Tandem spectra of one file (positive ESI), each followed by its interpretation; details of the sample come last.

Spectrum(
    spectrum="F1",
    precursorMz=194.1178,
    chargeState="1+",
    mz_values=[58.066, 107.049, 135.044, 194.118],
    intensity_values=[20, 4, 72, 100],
    ion=["C3H8N+", "C7H7O+ (loss of C4H9NO)", "C8H7O2+ (loss of C3H9N)", "precursor"]
)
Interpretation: [M]+ of C11H16NO2; best candidate, uncertain: (4-carboxyphenyl)methyl-trimethylazanium, C[N+](C)(C)Cc1ccc(C(=O)O)cc1. (p = 0.58). It comes off at 306 s.
Ranked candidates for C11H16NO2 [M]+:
(4-carboxyphenyl)methyl-trimethylazanium, C[N+](C)(C)Cc1ccc(C(=O)O)cc1 0.58
(3-carboxyphenyl)methyl-trimethylazanium, C[N+](C)(C)Cc1cccc(C(=O)O)c1 0.06
something else 0.36

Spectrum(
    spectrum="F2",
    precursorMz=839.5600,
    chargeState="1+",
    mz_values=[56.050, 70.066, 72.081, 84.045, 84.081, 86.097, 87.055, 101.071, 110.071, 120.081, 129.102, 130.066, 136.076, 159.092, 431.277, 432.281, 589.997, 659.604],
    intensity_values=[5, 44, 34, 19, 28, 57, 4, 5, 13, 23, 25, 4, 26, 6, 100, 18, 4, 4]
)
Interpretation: Fragments with one fitting formula: 159.092 C10H11N2+, 136.076 C8H10NO+, 120.081 C8H10N+, 110.071 C5H8N3+, 101.071 C4H9N2O+, 86.097 C5H12N+, 84.081 C5H10N+, 84.045 C4H6NO+, 72.081 C4H10N+, 70.066 C4H8N+, 56.050 C3H6N+. Often a marker: 136.076 (tyrosine immonium), 120.081 (phenylalanine immonium), 86.097 (leucine or isoleucine immonium); isomers are possible. It comes off at 312 s.

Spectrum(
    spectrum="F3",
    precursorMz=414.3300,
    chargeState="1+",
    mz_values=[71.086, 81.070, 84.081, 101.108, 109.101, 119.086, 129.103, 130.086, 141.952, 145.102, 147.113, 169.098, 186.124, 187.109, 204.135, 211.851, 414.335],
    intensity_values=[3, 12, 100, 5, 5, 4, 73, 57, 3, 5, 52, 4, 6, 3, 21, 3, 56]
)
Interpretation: Fragments with one fitting formula: 147.113 C6H15N2O2+, 145.102 C11H13+, 130.086 C6H12NO2+, 101.108 C5H13N2+, 84.081 C5H10N+, 81.070 C6H9+. Often a marker: 84.081 (lysine or pipecolate immonium); isomers are possible. It comes off at 313 s.

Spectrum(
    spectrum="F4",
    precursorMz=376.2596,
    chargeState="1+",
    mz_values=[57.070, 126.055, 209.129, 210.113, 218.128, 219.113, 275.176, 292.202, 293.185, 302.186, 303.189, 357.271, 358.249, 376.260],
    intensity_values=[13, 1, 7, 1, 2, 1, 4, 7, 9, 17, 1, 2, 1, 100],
    ion=["C4H9+", "C6H8NO2+", "C11H17N2O2+", "", "C12H16N3O+", "C12H15N2O2+", "C16H23N2O2+", "C16H26N3O2+ (loss of C5H8O)", "", "C17H24N3O2+ (loss of C4H10O)", "", "", "C21H32N3O2+ (loss of H2O)", "precursor"]
)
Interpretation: Likely CC(C)(C)C(=O)Nc1cc(NC(=O)C(C)(C)C)cc(NC(=O)C(C)(C)C)c1 (C21H33N3O3, [M+H]+). (p = 0.74). It comes off at 313 s.
Ranked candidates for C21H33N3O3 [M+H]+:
CC(C)(C)C(=O)Nc1cc(NC(=O)C(C)(C)C)cc(NC(=O)C(C)(C)C)c1 0.74
something else 0.26

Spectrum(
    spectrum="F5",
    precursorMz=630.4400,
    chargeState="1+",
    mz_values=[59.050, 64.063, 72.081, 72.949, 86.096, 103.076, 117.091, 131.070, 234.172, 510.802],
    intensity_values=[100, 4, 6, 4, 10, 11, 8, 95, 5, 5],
    ion=["C3H7O+", "", "", "", "", "C5H11O2+", "C6H13O2+", "C6H11O3+", "", ""]
)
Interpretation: Best ion formula, uncertain: C30H64NO12+. (p = 0.57). It comes off at 314 s.
Ranked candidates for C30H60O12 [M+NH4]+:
CC(O)COC(C)COC(C)COC(C)COC(C)COC(C)COC(C)COC(C)COC(C)COC(C)C(=O)O (in silico) 0.07
CC(O)COC(C)COC(C)COC(C)COC(C)COC(C)COC(C)COC(C)COC(C)COCCC(=O)O 0.04
something else 0.89

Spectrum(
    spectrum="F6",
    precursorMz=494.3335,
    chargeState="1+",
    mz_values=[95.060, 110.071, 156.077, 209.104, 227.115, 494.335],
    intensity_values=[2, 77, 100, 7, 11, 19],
    ion=["", "C5H8N3+", "C6H10N3O2+", "C9H13N4O2+", "C9H15N4O3+", "precursor"]
)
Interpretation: [M+H]+ of C25H43N5O5; a weak lead is CCCCCCCCCCCCCC(=O)NCC(=O)NC(C)C(=O)NC(Cc1cnc[nH]1)C(=O)O or something close to it. Likely class: Polypeptides. (p = 0.66). It comes off at 315 s.
Ranked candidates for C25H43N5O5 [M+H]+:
CCCCCCCCCCCCCC(=O)NCC(=O)NC(C)C(=O)NC(Cc1cnc[nH]1)C(=O)O 0.66
something else 0.34

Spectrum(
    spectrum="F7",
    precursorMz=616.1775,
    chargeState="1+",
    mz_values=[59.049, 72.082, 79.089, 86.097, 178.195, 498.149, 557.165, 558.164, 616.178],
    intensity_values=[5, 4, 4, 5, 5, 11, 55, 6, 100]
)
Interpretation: Fragments with one fitting formula: 86.097 C5H12N+, 59.049 C3H7O+. It comes off at 319 s.

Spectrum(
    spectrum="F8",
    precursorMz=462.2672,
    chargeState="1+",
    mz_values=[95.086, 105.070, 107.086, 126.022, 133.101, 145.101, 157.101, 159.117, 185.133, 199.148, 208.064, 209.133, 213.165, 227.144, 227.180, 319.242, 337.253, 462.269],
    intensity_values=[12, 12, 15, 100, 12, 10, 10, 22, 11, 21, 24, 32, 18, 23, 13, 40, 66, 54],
    ion=["C7H11+", "C8H9+", "C8H11+", "C2H8NO3S+", "C10H13+", "C11H13+", "C12H13+", "C12H15+", "C14H17+", "C15H19+", "C7H14NO4S+", "C16H17+", "", "C16H19O+", "C17H23+", "C24H31+", "C24H33O+", "precursor"]
)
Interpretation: Best ion formula, uncertain: C26H40NO4S+. (p = 0.64). It comes off at 322 s.

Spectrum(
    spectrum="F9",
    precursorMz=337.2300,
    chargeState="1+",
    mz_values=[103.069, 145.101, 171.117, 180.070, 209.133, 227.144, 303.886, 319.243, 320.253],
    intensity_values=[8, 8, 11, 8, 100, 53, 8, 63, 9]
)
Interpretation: Fragments with one fitting formula: 171.117 C13H15+, 145.101 C11H13+. It comes off at 324 s.

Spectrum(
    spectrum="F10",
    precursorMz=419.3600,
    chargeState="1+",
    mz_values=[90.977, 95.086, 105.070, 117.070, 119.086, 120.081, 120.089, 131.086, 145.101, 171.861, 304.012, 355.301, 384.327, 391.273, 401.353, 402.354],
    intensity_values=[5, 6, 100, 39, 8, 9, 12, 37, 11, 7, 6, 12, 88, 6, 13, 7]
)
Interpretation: Fragments with one fitting formula: 145.101 C11H13+, 131.086 C10H11+, 120.081 C8H10N+, 119.086 C9H11+, 117.070 C9H9+, 105.070 C8H9+, 95.086 C7H11+. It comes off at 326 s.

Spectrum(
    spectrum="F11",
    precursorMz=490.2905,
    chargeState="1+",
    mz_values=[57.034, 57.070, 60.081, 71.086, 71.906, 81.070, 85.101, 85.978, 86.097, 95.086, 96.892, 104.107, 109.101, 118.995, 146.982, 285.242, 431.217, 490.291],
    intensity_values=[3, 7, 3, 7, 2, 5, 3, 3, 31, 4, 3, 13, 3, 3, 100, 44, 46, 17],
    ion=["", "C4H9+", "", "C5H11+", "", "C6H9+", "", "", "C5H12N+", "", "", "C5H14NO+", "", "", "C2H5NaO4P+", "C17H33O3+", "C19H37NaO7P+ (loss of C3H9N)", "precursor"]
)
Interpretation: Tentatively the lipid LPC 14:0 (C22H46NO7P, [M+Na]+). (p = 0.67). It comes off at 327 s.

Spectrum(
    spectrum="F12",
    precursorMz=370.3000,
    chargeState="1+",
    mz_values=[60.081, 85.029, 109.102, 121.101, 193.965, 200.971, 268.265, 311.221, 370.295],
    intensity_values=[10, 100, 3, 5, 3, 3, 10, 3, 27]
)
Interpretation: Fragments with one fitting formula: 85.029 C4H5O2+, 60.081 C3H10N+. Often a marker: 85.029 (the acylcarnitine marker); isomers are possible. It comes off at 330 s.

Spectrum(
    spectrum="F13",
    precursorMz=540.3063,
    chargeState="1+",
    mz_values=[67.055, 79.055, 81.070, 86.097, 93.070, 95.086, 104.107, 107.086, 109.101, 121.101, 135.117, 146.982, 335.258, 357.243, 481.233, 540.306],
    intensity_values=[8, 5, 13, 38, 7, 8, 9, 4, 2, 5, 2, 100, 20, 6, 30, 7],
    ion=["C5H7+", "C6H7+", "C6H9+", "C5H12N+", "C7H9+", "C7H11+", "C5H14NO+", "C8H11+", "", "C9H13+", "", "C2H5NaO4P+", "C21H35O3+", "C23H33O3+", "C23H39NaO7P+ (loss of C3H9N)", "precursor"]
)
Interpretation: Tentatively the lipid LPC 18:3 (C26H48NO7P, [M+Na]+). (p = 0.64). It comes off at 334 s.

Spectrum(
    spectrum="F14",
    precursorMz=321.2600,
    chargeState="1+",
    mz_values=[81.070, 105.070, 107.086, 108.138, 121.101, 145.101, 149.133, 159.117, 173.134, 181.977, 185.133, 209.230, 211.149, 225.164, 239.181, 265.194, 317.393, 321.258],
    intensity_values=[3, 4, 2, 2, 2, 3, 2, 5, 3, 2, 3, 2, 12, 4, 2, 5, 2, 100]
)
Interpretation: Fragments with one fitting formula: 149.133 C11H17+, 121.101 C9H13+, 107.086 C8H11+, 105.070 C8H9+, 81.070 C6H9+. It comes off at 335 s.

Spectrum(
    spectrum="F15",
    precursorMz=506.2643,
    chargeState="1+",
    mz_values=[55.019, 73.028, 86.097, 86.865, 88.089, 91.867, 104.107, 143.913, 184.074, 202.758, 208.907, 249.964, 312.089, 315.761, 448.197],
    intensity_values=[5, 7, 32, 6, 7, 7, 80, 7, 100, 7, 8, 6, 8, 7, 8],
    ion=["C3H3O+", "C3H5O2+", "C5H12N+", "", "", "", "C5H14NO+", "", "", "", "", "", "", "", ""]
)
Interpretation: Tentatively the lipid LPC 14:0 (C22H46NO7P, [M+K]+). A better scan would help confirm this. (p = 0.59). It comes off at 335 s.

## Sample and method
Organism or sample type: Mus musculus
MS platform: Q Exactive
Sample: method: reverse phase C18, positive ESI, Q Exactive; extract: methanol-water (1:1); material: duodenum
Study: ABX 3D Mouse Plates 1-16
Tags: 3DMouse
